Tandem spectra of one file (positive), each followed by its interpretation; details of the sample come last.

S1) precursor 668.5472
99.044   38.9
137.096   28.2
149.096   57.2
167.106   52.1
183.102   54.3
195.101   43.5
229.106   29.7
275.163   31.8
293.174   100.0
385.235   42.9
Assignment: Not annotated. Eluted at 405 s.

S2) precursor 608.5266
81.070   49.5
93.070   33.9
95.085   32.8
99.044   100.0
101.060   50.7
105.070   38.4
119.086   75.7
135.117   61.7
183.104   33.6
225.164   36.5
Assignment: Tentative formulas, best first: C37H70NO5+ 0.26. Fragments with one fitting formula: 135.117 C10H15+, 119.086 C9H11+, 105.070 C8H9+, 95.085 C7H11+, 93.070 C7H9+, 81.070 C6H9+. Eluted at 406 s.

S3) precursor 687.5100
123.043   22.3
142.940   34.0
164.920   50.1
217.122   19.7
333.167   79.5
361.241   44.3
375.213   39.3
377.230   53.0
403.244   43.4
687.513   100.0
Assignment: Unassigned. Eluted at 407 s.

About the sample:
Sample origin: Homo sapiens
Acquired on: Q Exactive
Preparation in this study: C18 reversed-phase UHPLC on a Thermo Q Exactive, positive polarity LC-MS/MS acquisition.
Method: C18 RP-UHPLC, positive mode, Q Exactive
Material: feces
Dataset: ONR HumanStudy
Keywords: Sleep
Accession: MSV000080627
